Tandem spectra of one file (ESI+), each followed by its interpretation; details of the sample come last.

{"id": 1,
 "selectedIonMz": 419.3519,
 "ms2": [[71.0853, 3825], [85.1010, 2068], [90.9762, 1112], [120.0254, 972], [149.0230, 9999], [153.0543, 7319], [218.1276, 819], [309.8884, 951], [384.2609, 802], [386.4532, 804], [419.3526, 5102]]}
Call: C27H47O3+; most likely C27H46O3 as [M+H]+. No structure assigned. A better scan would help confirm this. Confidence 0.85. The spectrum may be mixed. RT 5.8 min. Collision energy 35.
Chance of each structure for C27H46O3 [M+H]+: CCCCCCCCCCCCCCCCCCCCC1=CC(=O)C=C(OC)C1=O (in silico) (0.07); COc1c(O)cc(O)cc1CCC(C)CCCC(C)CCCC(C)CCC=C(C)C (0.03); other (0.90)

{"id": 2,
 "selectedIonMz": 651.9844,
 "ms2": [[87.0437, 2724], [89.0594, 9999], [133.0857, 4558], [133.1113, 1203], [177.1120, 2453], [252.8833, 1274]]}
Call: Fragments with one fitting formula: 89.0594 C4H9O2+, 87.0437 C4H7O2+. Commonly read as 89.0594 (polyethylene glycol unit), though other structures fit. RT 5.9 min. Collision energy 35.

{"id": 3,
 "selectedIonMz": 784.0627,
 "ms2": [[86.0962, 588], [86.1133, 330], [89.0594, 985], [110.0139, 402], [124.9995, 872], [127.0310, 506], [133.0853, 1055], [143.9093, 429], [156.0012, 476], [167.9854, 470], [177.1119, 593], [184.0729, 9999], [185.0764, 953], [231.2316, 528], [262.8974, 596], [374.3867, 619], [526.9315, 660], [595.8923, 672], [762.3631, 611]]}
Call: Fragments with one fitting formula: 89.0594 C4H9O2+, 86.0962 C5H12N+. RT 5.9 min. Collision energy 35.

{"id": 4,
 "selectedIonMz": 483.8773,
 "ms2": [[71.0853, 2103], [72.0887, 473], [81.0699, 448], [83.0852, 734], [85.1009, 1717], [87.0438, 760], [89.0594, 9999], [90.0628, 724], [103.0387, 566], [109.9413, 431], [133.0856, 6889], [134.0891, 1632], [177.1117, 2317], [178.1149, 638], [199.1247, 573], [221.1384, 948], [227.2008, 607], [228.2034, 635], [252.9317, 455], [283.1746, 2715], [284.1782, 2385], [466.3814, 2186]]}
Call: Fragments with one fitting formula: 89.0594 C4H9O2+, 87.0438 C4H7O2+, 85.1009 C6H13+, 83.0852 C6H11+, 71.0853 C5H11+. Commonly read as 89.0594 (polyethylene glycol unit), though other structures fit. The spectrum may be mixed. RT 5.9 min. Collision energy 35.

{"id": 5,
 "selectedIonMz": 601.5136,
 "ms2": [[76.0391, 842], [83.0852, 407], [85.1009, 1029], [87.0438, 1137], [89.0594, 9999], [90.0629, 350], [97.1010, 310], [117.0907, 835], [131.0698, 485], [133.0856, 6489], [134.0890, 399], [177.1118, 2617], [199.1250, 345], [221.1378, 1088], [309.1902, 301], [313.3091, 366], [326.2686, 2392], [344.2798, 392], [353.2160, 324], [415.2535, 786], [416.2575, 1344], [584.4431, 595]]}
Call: Fragments with one fitting formula: 117.0907 C6H13O2+, 89.0594 C4H9O2+, 87.0438 C4H7O2+, 85.1009 C6H13+, 76.0391 C2H6NO2+. Commonly read as 89.0594 (polyethylene glycol unit), though other structures fit. RT 5.9 min. Collision energy 35.

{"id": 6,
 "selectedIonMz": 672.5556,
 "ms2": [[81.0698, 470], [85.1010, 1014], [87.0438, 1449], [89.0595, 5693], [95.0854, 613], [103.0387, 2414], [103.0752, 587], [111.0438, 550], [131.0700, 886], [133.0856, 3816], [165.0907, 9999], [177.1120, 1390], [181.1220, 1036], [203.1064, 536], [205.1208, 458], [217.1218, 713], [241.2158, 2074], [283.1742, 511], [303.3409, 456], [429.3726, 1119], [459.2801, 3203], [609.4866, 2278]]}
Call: Fragments with one fitting formula: 165.0907 C10H13O2+, 103.0387 C4H7O3+, 89.0595 C4H9O2+, 87.0438 C4H7O2+, 85.1010 C6H13+. Commonly read as 89.0595 (polyethylene glycol unit), though other structures fit. The spectrum may be mixed. RT 5.9 min. Collision energy 35.

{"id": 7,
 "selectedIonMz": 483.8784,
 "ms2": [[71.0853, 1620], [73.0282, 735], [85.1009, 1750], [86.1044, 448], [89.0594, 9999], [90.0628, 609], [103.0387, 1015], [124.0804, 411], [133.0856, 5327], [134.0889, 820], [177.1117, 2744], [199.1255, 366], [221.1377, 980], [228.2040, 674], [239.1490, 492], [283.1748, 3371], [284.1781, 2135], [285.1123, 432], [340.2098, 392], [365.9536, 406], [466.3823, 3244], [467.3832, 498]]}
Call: Fragments with one fitting formula: 103.0387 C4H7O3+, 89.0594 C4H9O2+, 85.1009 C6H13+, 73.0282 C3H5O2+, 71.0853 C5H11+. Commonly read as 89.0594 (polyethylene glycol unit), though other structures fit. The spectrum may be mixed. RT 5.9 min. Collision energy 35.

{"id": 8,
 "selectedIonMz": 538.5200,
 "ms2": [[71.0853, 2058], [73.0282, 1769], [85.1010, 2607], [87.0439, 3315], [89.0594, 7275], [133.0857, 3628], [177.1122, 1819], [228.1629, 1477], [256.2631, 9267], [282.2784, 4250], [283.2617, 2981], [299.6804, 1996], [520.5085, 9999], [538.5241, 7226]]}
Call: Precursor loses H2O to 520.5085. Fragments with one fitting formula: 89.0594 C4H9O2+, 87.0439 C4H7O2+, 85.1010 C6H13+, 73.0282 C3H5O2+, 71.0853 C5H11+. Commonly read as 89.0594 (polyethylene glycol unit), though other structures fit. The spectrum may be mixed. RT 5.9 min. Collision energy 35.

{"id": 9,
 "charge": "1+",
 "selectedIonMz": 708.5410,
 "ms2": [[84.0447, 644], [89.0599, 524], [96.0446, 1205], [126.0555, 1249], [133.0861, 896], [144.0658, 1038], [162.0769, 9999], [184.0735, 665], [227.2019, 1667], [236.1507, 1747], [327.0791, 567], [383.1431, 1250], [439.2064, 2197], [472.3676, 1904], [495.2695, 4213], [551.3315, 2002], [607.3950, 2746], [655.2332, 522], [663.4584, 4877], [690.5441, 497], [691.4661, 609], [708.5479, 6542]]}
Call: Fragments with one fitting formula: 162.0769 C7H8N5+, 96.0446 C5H6NO+, 89.0599 C4H9O2+. The spectrum may be mixed. RT 5.9 min. Collision energy 35.

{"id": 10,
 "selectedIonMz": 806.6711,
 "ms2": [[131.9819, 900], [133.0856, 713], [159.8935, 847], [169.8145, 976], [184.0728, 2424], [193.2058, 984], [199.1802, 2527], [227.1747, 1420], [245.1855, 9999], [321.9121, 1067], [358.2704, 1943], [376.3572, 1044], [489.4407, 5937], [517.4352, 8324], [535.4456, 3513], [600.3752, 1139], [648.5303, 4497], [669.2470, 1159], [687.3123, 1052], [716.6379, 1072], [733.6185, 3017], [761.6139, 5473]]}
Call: Precursor loses C2H7N to 761.6139. RT 5.9 min. Collision energy 35.

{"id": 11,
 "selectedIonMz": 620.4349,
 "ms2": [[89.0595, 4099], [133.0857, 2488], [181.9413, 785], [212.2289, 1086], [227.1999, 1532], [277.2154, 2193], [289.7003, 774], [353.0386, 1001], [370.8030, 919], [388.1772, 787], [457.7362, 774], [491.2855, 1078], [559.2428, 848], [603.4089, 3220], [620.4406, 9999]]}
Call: Precursor loses NH3 to 603.4089. Fragments with one fitting formula: 89.0595 C4H9O2+. Commonly read as 89.0595 (polyethylene glycol unit), though other structures fit. RT 5.9 min. Collision energy 35.

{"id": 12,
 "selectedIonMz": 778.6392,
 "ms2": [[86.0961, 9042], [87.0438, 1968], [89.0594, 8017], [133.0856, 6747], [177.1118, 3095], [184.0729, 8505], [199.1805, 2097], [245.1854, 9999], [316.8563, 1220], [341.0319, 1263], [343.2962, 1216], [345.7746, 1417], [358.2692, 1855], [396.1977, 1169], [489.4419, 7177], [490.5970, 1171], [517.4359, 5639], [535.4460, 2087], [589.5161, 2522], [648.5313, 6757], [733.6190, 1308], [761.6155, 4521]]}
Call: Fragments with one fitting formula: 89.0594 C4H9O2+, 87.0438 C4H7O2+, 86.0961 C5H12N+. Commonly read as 89.0594 (polyethylene glycol unit), though other structures fit. The spectrum may be mixed. RT 5.9 min. Collision energy 35.

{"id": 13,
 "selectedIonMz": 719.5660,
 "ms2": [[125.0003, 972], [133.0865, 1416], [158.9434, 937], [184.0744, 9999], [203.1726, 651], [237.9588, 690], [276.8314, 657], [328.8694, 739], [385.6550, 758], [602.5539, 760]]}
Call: C39H80N2O7P+; most likely C39H79N2O7P as [M+H]+. No structure assigned. A better scan would help confirm this. Confidence 0.80. RT 6.0 min. Collision energy 35.

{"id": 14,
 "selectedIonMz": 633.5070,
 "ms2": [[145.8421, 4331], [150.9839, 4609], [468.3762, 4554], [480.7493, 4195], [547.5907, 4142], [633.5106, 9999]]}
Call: Reads as inorganic or metal-containing ion. Confidence 0.65. RT 6.0 min. Collision energy 35.

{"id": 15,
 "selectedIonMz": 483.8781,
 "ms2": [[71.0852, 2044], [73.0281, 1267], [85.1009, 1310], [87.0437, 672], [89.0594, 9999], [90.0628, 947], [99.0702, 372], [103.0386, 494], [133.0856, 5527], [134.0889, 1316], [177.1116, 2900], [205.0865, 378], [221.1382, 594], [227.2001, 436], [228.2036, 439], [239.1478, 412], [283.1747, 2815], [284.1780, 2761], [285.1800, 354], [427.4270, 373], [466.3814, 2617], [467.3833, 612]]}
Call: Fragments with one fitting formula: 89.0594 C4H9O2+, 87.0437 C4H7O2+, 85.1009 C6H13+, 73.0281 C3H5O2+, 71.0852 C5H11+. Commonly read as 89.0594 (polyethylene glycol unit), though other structures fit. The spectrum may be mixed. RT 6.0 min. Collision energy 35.

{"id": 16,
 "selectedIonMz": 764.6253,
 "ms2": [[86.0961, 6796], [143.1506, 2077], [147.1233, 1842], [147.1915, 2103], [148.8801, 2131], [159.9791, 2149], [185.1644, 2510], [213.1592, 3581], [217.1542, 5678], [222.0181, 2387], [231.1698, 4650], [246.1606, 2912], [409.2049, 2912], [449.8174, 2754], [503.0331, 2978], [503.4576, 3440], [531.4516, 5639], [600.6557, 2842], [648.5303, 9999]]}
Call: Fragments with one fitting formula: 147.1233 C5H15N4O+, 86.0961 C5H12N+. Commonly read as 86.0961 (leucine or isoleucine immonium), though other structures fit. RT 6.0 min. Collision energy 35.

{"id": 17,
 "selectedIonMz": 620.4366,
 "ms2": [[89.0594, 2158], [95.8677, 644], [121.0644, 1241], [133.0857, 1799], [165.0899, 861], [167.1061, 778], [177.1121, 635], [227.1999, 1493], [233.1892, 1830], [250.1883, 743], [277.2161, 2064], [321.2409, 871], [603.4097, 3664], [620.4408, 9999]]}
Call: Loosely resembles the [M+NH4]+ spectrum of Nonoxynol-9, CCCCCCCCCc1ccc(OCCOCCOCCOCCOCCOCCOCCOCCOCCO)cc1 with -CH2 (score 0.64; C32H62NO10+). Precursor loses NH3 to 603.4097. Fragments with one fitting formula: 121.0644 C8H9O+, 89.0594 C4H9O2+. Commonly read as 89.0594 (polyethylene glycol unit), though other structures fit. RT 6.0 min. Collision energy 35.

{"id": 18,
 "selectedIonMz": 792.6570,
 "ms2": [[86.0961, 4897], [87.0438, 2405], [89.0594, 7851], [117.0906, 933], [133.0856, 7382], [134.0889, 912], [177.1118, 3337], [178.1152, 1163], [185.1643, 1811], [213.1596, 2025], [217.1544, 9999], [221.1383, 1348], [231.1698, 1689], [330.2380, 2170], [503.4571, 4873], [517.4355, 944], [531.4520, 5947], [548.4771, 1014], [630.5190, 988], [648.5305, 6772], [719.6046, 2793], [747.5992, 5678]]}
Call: Precursor loses C2H7N to 747.5992. Fragments with one fitting formula: 117.0906 C6H13O2+, 89.0594 C4H9O2+, 87.0438 C4H7O2+, 86.0961 C5H12N+. Commonly read as 89.0594 (polyethylene glycol unit), 86.0961 (leucine or isoleucine immonium), though other structures fit. The spectrum may be mixed. RT 6.0 min. Collision energy 35.

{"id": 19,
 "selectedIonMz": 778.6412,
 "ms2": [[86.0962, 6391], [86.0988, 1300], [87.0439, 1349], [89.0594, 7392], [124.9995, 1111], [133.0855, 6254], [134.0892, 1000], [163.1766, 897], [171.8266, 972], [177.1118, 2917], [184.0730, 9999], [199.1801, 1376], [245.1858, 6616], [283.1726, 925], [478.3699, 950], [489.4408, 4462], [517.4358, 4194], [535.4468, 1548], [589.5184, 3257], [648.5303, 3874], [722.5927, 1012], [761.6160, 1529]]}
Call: Fragments with one fitting formula: 89.0594 C4H9O2+, 87.0439 C4H7O2+, 86.0962 C5H12N+. Commonly read as 89.0594 (polyethylene glycol unit), though other structures fit. The spectrum may be mixed. RT 6.0 min. Collision energy 35.

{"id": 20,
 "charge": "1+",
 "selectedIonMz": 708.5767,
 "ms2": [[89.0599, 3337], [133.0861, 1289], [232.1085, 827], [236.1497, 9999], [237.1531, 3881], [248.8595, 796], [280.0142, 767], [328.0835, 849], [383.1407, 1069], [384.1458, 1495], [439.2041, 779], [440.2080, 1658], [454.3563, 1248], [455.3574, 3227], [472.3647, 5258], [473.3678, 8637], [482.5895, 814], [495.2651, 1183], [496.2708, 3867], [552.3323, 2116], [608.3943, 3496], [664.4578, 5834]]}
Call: Ion formula probably C42H78NO7+. RT 6.0 min. Collision energy 35.

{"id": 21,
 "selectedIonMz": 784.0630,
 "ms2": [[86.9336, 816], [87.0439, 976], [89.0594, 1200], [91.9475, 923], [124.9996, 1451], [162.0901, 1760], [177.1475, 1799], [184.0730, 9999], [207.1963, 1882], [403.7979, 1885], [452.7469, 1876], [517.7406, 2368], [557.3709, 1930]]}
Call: Fragments with one fitting formula: 89.0594 C4H9O2+, 87.0439 C4H7O2+. The spectrum may be mixed. RT 6.0 min. Collision energy 35.

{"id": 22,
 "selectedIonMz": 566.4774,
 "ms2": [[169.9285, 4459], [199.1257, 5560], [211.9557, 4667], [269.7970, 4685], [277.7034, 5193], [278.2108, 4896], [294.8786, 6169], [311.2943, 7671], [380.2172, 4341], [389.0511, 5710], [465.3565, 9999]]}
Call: Ion formula probably C34H64NO5+. A better scan would help confirm this. RT 6.0 min. Collision energy 35.

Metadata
Source: Homo sapiens
MS platform: Obitrap ID-X Tribrid
Decomposition stage: Skeletonised
Time: 219 days post-mortem
Material: tibial bone
Clinical group: deceased body donor
Method: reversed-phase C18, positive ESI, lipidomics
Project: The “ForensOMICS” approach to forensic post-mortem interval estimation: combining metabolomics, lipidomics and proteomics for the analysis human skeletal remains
